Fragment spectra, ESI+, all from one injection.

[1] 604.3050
490.235 [16], 489.235 [49] = C24H33N4O7+, 461.235 [16] = C23H33N4O6+, 441.236 [16], 360.193 [31], 326.173 [84], 261.125 [100], 245.111 [16], 233.129 [61] = C13H17N2O2+, 228.105 [15], 227.104 [100] = C10H15N2O4+, 197.129 [55] = C10H17N2O2+, 169.135 [55] = C9H17N2O+, 136.077 [39] = C8H10NO+
-> Likely beta-casochemotide-1, CC(C)C(NC(=O)C1CCCN1C(=O)C(N)Cc1ccc(O)cc1)C(=O)NC(CCC(=O)O)C(=O)N1CCCC1C(=O)O or a close isomer (C29H41N5O9, [M+H]+). Class: Polypeptides. Retention 138 s.
Candidates for C29H41N5O9 [M+H]+, with the chance of each: 74% beta-casochemotide-1, CC(C)C(NC(=O)C1CCCN1C(=O)C(N)Cc1ccc(O)cc1)C(=O)NC(CCC(=O)O)C(=O)N1CCCC1C(=O)O; 26% none of these

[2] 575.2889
575.290 [7], 429.224 [19] = C21H29N6O4+, 428.215 [100], 332.166 [9], 331.163 [41], 323.175 [8], 245.129 [38] = C14H17N2O2+, 229.153 [10] = C11H21N2O3+, 226.119 [28] = C10H16N3O3+, 218.135 [10], 217.133 [53] = C13H17N2O+, 216.099 [11] = C8H14N3O4+, 198.122 [8], 120.082 [21] = C8H10N+
-> Likely NC(=O)CCC(NC(=O)C1CCCN1C(=O)C1CCCN1C(=O)C(N)Cc1ccccc1)C(=O)NC(CO)C(=O)O or a close isomer (C27H38N6O8, [M+H]+). Class: Polypeptides. Retention 138 s.
Candidates for C27H38N6O8 [M+H]+, with the chance of each: 74% NC(=O)CCC(NC(=O)C1CCCN1C(=O)C1CCCN1C(=O)C(N)Cc1ccccc1)C(=O)NC(CO)C(=O)O; 26% none of these

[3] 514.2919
416.221 [14], 415.219 [45] = C18H31N4O7+ (loss of C5H9NO), 318.170 [27], 302.137 [28] = C12H20N3O6+, 284.124 [45] = C12H18N3O5+, 243.131 [32], 230.158 [13], 229.156 [100], 213.133 [13] = C9H17N4O2+, 197.130 [27] = C10H17N2O2+, 187.074 [19] = C12H11O2+, 183.152 [15], 159.081 [26] = C11H11O+, 155.082 [39] = C7H11N2O2+
-> Likely formula C23H39N5O8 ([M+H]+, ion C23H40N5O8+). A better scan would help confirm this. Retention 138 s.

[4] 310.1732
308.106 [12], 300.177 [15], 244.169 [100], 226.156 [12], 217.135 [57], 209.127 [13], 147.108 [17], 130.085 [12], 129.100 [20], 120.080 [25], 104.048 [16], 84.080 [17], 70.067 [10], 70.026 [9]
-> Ion formula probably C19H21FN3+. A better scan would help confirm this. Much of the strong signal is not assigned to this ion. Retention 140 s.

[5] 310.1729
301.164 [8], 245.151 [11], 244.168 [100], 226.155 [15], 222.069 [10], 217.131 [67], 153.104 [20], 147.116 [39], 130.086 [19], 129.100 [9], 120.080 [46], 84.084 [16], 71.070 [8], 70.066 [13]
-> Ion formula probably C19H21FN3+. A better scan would help confirm this. Much of the strong signal is not assigned to this ion. Retention 142 s.

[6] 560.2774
392.183 [10], 360.195 [5], 316.165 [10], 298.156 [7], 263.143 [5] = C19H19O+, 246.120 [11], 245.116 [100], 217.132 [9], 169.100 [28] = C13H13+, 141.103 [12] = C7H13N2O+, 120.083 [6]
-> Likely CC(N)C(=O)N1CCCC1C(=O)NC(Cc1ccccc1)C(=O)N1CCCC1C(=O)NC(CCC(=O)O)C(=O)O or a close isomer (C27H37N5O8, [M+H]+). Retention 142 s.
Candidates for C27H37N5O8 [M+H]+, with the chance of each: 75% CC(N)C(=O)N1CCCC1C(=O)NC(Cc1ccccc1)C(=O)N1CCCC1C(=O)NC(CCC(=O)O)C(=O)O; 25% none of these

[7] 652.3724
436.249 [15], 339.201 [16], 324.182 [10], 322.180 [11], 315.180 [10], 314.173 [100], 310.208 [14] = C11H28N5O5+, 276.168 [11], 245.117 [12], 244.127 [15], 217.121 [25], 208.111 [17] = C15H14N+, 155.085 [11] = C12H11+, 86.093 [14]
-> Likely formula C30H49N7O9 ([M+H]+, ion C30H50N7O9+). A better scan would help confirm this. Retention 143 s.

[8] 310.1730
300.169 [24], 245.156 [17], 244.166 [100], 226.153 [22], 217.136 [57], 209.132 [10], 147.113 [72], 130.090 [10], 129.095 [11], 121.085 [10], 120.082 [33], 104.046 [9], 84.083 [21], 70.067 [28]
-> Ion formula probably C19H21FN3+. A better scan would help confirm this. Much of the strong signal is not assigned to this ion. Retention 144 s.

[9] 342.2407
230.161 [24], 229.156 [100], 218.135 [5], 212.099 [5], 210.078 [4], 193.095 [4], 183.152 [13], 175.069 [4], 152.109 [4], 86.097 [12] = C5H12N+, 70.067 [13]
-> [M+H]+ of C17H31N3O4; a weak lead is diprotin A, CCC(C)C(N)C(=O)N1CCCC1C(=O)NC(C(=O)O)C(C)CC or something close to it. Retention 144 s.
Candidates for C17H31N3O4 [M+H]+, with the chance of each: 32% diprotin A, CCC(C)C(N)C(=O)N1CCCC1C(=O)NC(C(=O)O)C(C)CC; 68% none of these

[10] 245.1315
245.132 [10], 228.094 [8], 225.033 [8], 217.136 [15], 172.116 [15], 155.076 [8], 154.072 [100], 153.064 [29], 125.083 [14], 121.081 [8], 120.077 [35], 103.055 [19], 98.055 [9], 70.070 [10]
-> Ion formula probably C14H17N2O2+. A better scan would help confirm this. Much of the strong signal is not assigned to this ion. Retention 144 s.

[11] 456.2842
360.191 [28], 357.212 [56] = C16H29N4O5+ (loss of C5H9NO), 340.184 [32] = C16H26N3O5+, 263.144 [20], 256.130 [15] = C11H18N3O4+, 243.135 [42], 242.155 [48] = C16H20NO+, 226.118 [100] = C10H16N3O3+, 215.145 [16] = C15H19O+, 213.122 [18] = C10H17N2O3+, 198.124 [22] = C9H16N3O2+, 197.129 [34] = C10H17N2O2+, 169.135 [44] = C9H17N2O+, 70.061 [14]
-> Likely formula C21H37N5O6 ([M+H]+, ion C21H38N5O6+). A better scan would help confirm this. Retention 145 s.
Candidates for C21H37N5O6 [M+H]+, with the chance of each: 14% CC(C)CC(NC(=O)C(CCC(N)=O)NC(=O)C1CCCN1C(=O)C(N)C(C)C)C(=O)O (in silico); 4% CCC(C)C(NC(=O)C(CCC(N)=O)NC(=O)C1CCCN1C(=O)C(N)C(C)C)C(=O)O (in silico); 82% none of these

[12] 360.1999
236.124 [4], 230.157 [12], 229.154 [100] = C11H21N2O3+, 213.125 [5] = C10H17N2O3+, 201.120 [5], 187.101 [5], 183.144 [5], 181.102 [10], 174.083 [4], 149.067 [4], 120.083 [10], 104.052 [7] = C4H10NS+, 86.099 [9], 70.065 [9] = C4H8N+
-> Ion formula probably C16H30N3O4S+. A better scan would help confirm this. Retention 146 s.
Candidates for C16H29N3O4S [M+H]+, with the chance of each: 17% Met-Pro-Ile, CCC(C)C(NC(=O)C1CCCN1C(=O)C(N)CCSC)C(=O)O; 5% Met-Pro-Leu, CSCCC(N)C(=O)N1CCCC1C(=O)NC(CC(C)C)C(=O)O; 78% none of these

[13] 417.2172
263.137 [16], 245.128 [11] = C14H17N2O2+, 244.169 [8] = C16H22NO+, 233.097 [10], 229.149 [9], 216.127 [7], 202.108 [10] = C9H16NO4+, 156.087 [7], 155.081 [100] = C7H11N2O2+, 132.086 [6], 127.090 [39], 120.083 [21], 116.068 [8], 70.065 [16] = C4H8N+
-> Likely formula C21H28N4O5 ([M+H]+, ion C21H29N4O5+). Class: Polypeptides. A better scan would help confirm this. Retention 146 s.
Candidates for C21H28N4O5 [M+H]+, with the chance of each: 12% NCC(=O)N1CCCC1C(=O)NC(Cc1ccccc1)C(=O)N1CCCC1C(=O)O (in silico); 88% none of these

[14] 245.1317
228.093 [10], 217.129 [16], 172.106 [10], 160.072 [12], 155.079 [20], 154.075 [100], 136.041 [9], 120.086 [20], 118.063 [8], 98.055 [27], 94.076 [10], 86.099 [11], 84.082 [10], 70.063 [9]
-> Ion formula probably C14H17N2O2+. A better scan would help confirm this. Retention 147 s.

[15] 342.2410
324.198 [9], 230.151 [13] = C10H20N3O3+, 229.157 [100], 203.115 [9], 188.026 [8], 183.146 [23], 171.086 [10], 170.062 [20] = C11H8NO+, 167.088 [8], 159.054 [11] = C9H7N2O+, 130.079 [8], 120.087 [10], 87.101 [9], 86.090 [10]
-> [M+H]+ of C17H31N3O4; a weak lead is diprotin A, CCC(C)C(N)C(=O)N1CCCC1C(=O)NC(C(=O)O)C(C)CC or something close to it. A better scan would help confirm this. Retention 147 s.
Candidates for C17H31N3O4 [M+H]+, with the chance of each: 17% diprotin A, CCC(C)C(N)C(=O)N1CCCC1C(=O)NC(C(=O)O)C(C)CC; 4% Ile-Pro-Leu, CCC(C)C(N)C(=O)N1CCCC1C(=O)NC(CC(C)C)C(=O)O; 79% none of these

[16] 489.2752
376.183 [16] = C19H26N3O5+, 279.133 [31] = C14H19N2O4+, 263.141 [17], 262.127 [10], 261.123 [91] = C14H17N2O3+, 245.129 [18] = C14H17N2O2+, 234.129 [12] = C17H16N+, 233.129 [100] = C13H17N2O2+, 212.147 [10], 211.145 [86] = C11H19N2O2+, 183.147 [76] = C10H19N2O+, 136.077 [55] = C8H10NO+, 86.099 [14], 70.066 [10] = C4H8N+
-> [M+H]+ of C25H36N4O6; a weak lead is CC(C)CC(N)C(=O)N1CCCC1C(=O)NC(Cc1ccc(O)cc1)C(=O)N1CCCC1C(=O)O or something close to it. A better scan would help confirm this. Retention 149 s.
Candidates for C25H36N4O6 [M+H]+, with the chance of each: 27% CC(C)CC(N)C(=O)N1CCCC1C(=O)NC(Cc1ccc(O)cc1)C(=O)N1CCCC1C(=O)O; 4% CCC(C)C(N)C(=O)N1CCCC1C(=O)NC(Cc1ccc(O)cc1)C(=O)N1CCCC1C(=O)O (in silico); 69% none of these

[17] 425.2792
313.192 [7] = C19H25N2O2+, 312.194 [10], 310.213 [7] = C16H28N3O3+, 229.150 [9], 215.135 [26], 212.149 [8], 211.145 [100] = C11H19N2O2+, 197.128 [56] = C10H17N2O2+, 183.151 [53] = C10H19N2O+, 169.135 [61] = C9H17N2O+, 136.071 [7] = C3H10N3O3+, 116.071 [28] = C5H10NO2+, 86.093 [10], 70.067 [8]
-> Likely formula C21H36N4O5 ([M+H]+, ion C21H37N4O5+). A better scan would help confirm this. Retention 149 s.
Candidates for C21H36N4O5 [M+H]+, with the chance of each: 12% CC(C)CC(N)C(=O)N1CCCC1C(=O)NC(C(=O)N1CCCC1C(=O)O)C(C)C (in silico); 4% CCC(C)C(N)C(=O)N1CCCC1C(=O)NC(C(=O)N1CCCC1C(=O)O)C(C)C (in silico); 84% none of these

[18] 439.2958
327.214 [12], 326.210 [57], 230.162 [8], 229.155 [100] = C11H21N2O3+, 212.150 [8], 211.146 [41], 195.114 [4] = C10H15N2O2+, 184.157 [6], 183.151 [45] = C10H19N2O+, 126.056 [5] = C6H8NO2+, 98.060 [6] = C5H8NO+, 86.097 [13] = C5H12N+, 70.067 [11] = C4H8N+
-> Ion formula probably C22H39N4O5+. A better scan would help confirm this. Retention 151 s.

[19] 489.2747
376.184 [21] = C19H26N3O5+, 374.210 [14], 279.136 [33], 263.143 [76] = C19H19O+, 262.130 [25] = C11H20NO6+, 261.123 [93] = C14H17N2O3+, 245.129 [32] = C14H17N2O2+, 234.125 [17] = C12H16N3O2+, 233.130 [100], 217.136 [21], 211.146 [60], 183.150 [73] = C10H19N2O+, 136.075 [51] = C8H10NO+, 102.052 [13]
-> [M+H]+ of C25H36N4O6; a weak lead is CC(C)CC(N)C(=O)N1CCCC1C(=O)NC(Cc1ccc(O)cc1)C(=O)N1CCCC1C(=O)O or something close to it. Class: Polypeptides. Retention 151 s.
Candidates for C25H36N4O6 [M+H]+, with the chance of each: 17% CC(C)CC(N)C(=O)N1CCCC1C(=O)NC(Cc1ccc(O)cc1)C(=O)N1CCCC1C(=O)O; 4% CCC(C)C(N)C(=O)N1CCCC1C(=O)NC(Cc1ccc(O)cc1)C(=O)N1CCCC1C(=O)O (in silico); 79% none of these

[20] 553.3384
553.333 [8] = C26H45N6O7+ precursor, 440.254 [12], 343.199 [15], 326.201 [24] = C11H28N5O6+, 325.188 [16] = C15H25N4O4+, 309.148 [15], 245.128 [11] = C14H17N2O2+, 244.130 [21] = C10H18N3O4+, 230.152 [11], 229.156 [100] = C11H21N2O3+, 212.103 [36] = C9H14N3O3+, 211.142 [20], 184.105 [11], 183.150 [12] = C10H19N2O+
-> Likely formula C26H44N6O7 ([M+H]+, ion C26H45N6O7+). A better scan would help confirm this. Retention 153 s.

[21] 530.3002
399.210 [7], 384.242 [6], 376.234 [4], 286.171 [12] = C8H24N5O6+, 284.140 [10], 274.152 [5], 245.126 [5], 230.154 [9] = C15H20NO+, 229.156 [100] = C11H21N2O3+, 217.137 [9], 155.084 [26] = C12H11+, 127.087 [16] = C6H11N2O+, 120.089 [6], 70.067 [5] = C4H8N+
-> [M+H]+ of C27H39N5O6; a weak lead is CCC(C)C(NC(=O)C1CCCN1C(=O)CNC(=O)C1CCCN1C(=O)C(N)Cc1ccccc1)C(=O)O or something close to it. Class: Polypeptides. Retention 153 s.
Candidates for C27H39N5O6 [M+H]+, with the chance of each: 36% CCC(C)C(NC(=O)C1CCCN1C(=O)CNC(=O)C1CCCN1C(=O)C(N)Cc1ccccc1)C(=O)O; 8% CC(C)CC(NC(=O)C1CCCN1C(=O)CNC(=O)C1CCCN1C(=O)C(N)Cc1ccccc1)C(=O)O (in silico); 4% CCC(C)C(NC(=O)C1CCCN1C(=O)C(Cc1ccccc1)NC(=O)C1CCCN1C(=O)CN)C(=O)O; 52% none of these

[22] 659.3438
659.339 [21] = C32H47N6O9+ precursor, 657.315 [39], 588.314 [16], 491.252 [21], 345.181 [22], 344.185 [100], 245.121 [21], 229.148 [15], 227.104 [65], 199.106 [19], 169.096 [25], 141.103 [22] = C7H13N2O+, 120.082 [19] = C8H10N+, 70.065 [14] = C4H8N+
-> Likely formula C32H46N6O9 ([M+H]+, ion C32H47N6O9+). A better scan would help confirm this. Retention 153 s.
Candidates for C32H46N6O9 [M+H]+, with the chance of each: 16% CC(N)C(=O)N1CCCC1C(=O)NC(Cc1ccccc1)C(=O)N1CCCC1C(=O)NC(CCC(=O)O)C(=O)NC(C(=O)O)C(C)C (in silico); 84% none of these

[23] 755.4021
527.245 [5], 442.254 [4], 441.251 [17], 440.251 [71], 423.225 [7], 343.196 [9], 316.150 [8], 309.148 [9], 230.157 [12], 229.155 [100] = C11H21N2O3+, 213.108 [6], 212.103 [81] = C9H14N3O3+, 184.108 [13] = C8H14N3O2+, 167.084 [8] = C13H11+
-> Likely formula C33H54N8O12 ([M+H]+, ion C33H55N8O12+). Retention 155 s.

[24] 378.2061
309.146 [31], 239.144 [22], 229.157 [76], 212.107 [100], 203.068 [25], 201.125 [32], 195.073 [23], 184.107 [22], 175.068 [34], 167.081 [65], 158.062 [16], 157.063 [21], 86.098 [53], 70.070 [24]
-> Probably not a sample metabolite as such: magnesium adduct ion, MgC18H30N2O5+. Retention 155 s.

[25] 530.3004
393.216 [4], 383.234 [5] = C23H31N2O3+, 286.178 [5], 245.129 [7] = C14H17N2O2+, 230.159 [9], 229.156 [100] = C11H21N2O3+, 217.132 [12], 183.148 [4], 156.082 [5], 155.081 [19] = C7H11N2O2+, 127.088 [14] = C6H11N2O+, 120.080 [10] = C8H10N+, 70.068 [7]
-> [M+H]+ of C27H39N5O6; a weak lead is CCC(C)C(NC(=O)C1CCCN1C(=O)CNC(=O)C1CCCN1C(=O)C(N)Cc1ccccc1)C(=O)O or something close to it. Class: Polypeptides. Retention 155 s.
Candidates for C27H39N5O6 [M+H]+, with the chance of each: 36% CCC(C)C(NC(=O)C1CCCN1C(=O)CNC(=O)C1CCCN1C(=O)C(N)Cc1ccccc1)C(=O)O; 8% CC(C)CC(NC(=O)C1CCCN1C(=O)CNC(=O)C1CCCN1C(=O)C(N)Cc1ccccc1)C(=O)O (in silico); 4% CCC(C)C(NC(=O)C1CCCN1C(=O)C(Cc1ccccc1)NC(=O)C1CCCN1C(=O)CN)C(=O)O; 52% none of these

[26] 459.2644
364.217 [5], 361.198 [11], 360.192 [74] = C19H26N3O4+ (loss of C5H9NO), 348.184 [5], 264.141 [18], 263.140 [100], 213.118 [4] = C5H17N4O5+, 197.127 [26] = C10H17N2O2+, 195.111 [5] = C10H15N2O2+, 169.134 [22] = C9H17N2O+, 166.089 [8], 70.066 [7] = C4H8N+
-> Ion formula probably C24H35N4O5+. A better scan would help confirm this. Retention 157 s.
Candidates for C24H34N4O5 [M+H]+, with the chance of each: 9% CC(C)C(N)C(=O)N1CCCC1C(=O)N1CCCC1C(=O)NC(Cc1ccccc1)C(=O)O (in silico); 3% CC(C)C(NC(=O)C1CCCN1)C(=O)N1CCCC1C(=O)NC(Cc1ccccc1)C(=O)O (in silico); 88% none of these

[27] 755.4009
441.253 [17], 440.250 [64], 423.220 [8], 422.232 [8], 414.156 [9], 326.186 [10], 316.147 [19], 309.145 [8], 229.158 [100] = C16H21O+, 213.100 [9], 212.103 [77] = C9H14N3O3+, 184.112 [12] = C13H14N+, 183.146 [10], 86.096 [14] = C5H12N+
-> Likely formula C33H54N8O12 ([M+H]+, ion C33H55N8O12+). Retention 157 s.

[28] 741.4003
741.397 [29] = C36H53N8O9+ precursor, 594.335 [20], 513.281 [22], 512.289 [65], 484.285 [92], 365.219 [31], 337.217 [53], 302.149 [15], 252.133 [28], 245.125 [18], 230.116 [100], 183.149 [32] = C10H19N2O+, 155.091 [14], 127.087 [15] = C6H11N2O+
-> [M+H]+ of C36H52N8O9; a weak lead is CCC(C)C(NC(=O)C1CCCN1C(=O)CNC(=O)C1CCCN1C(=O)C(N)Cc1ccccc1)C(=O)N1CCCC1C(=O)NC(CC(N)=O)C(=O)O or something close to it. A better scan would help confirm this. Retention 157 s.
Candidates for C36H52N8O9 [M+H]+, with the chance of each: 58% CCC(C)C(NC(=O)C1CCCN1C(=O)CNC(=O)C1CCCN1C(=O)C(N)Cc1ccccc1)C(=O)N1CCCC1C(=O)NC(CC(N)=O)C(=O)O; 42% none of these

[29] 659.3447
659.342 [11] = C32H47N6O9+ precursor, 657.310 [7], 345.192 [10], 344.182 [100], 316.170 [22], 245.121 [24], 229.129 [22] = C9H17N4O3+, 227.105 [24], 217.136 [11] = C13H17N2O+, 211.142 [8], 199.109 [12] = C9H15N2O3+, 169.101 [31] = C13H13+, 141.107 [8], 70.067 [9] = C4H8N+
-> Ion formula probably C32H47N6O9+. A better scan would help confirm this. Retention 157 s.
Candidates for C32H46N6O9 [M+H]+, with the chance of each: 15% CC(N)C(=O)N1CCCC1C(=O)NC(Cc1ccccc1)C(=O)N1CCCC1C(=O)NC(CCC(=O)O)C(=O)NC(C(=O)O)C(C)C (in silico); 85% none of these

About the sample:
Organism or sample type: Pseudomonas aeruginosa
MS platform: microTOF LC
Sample: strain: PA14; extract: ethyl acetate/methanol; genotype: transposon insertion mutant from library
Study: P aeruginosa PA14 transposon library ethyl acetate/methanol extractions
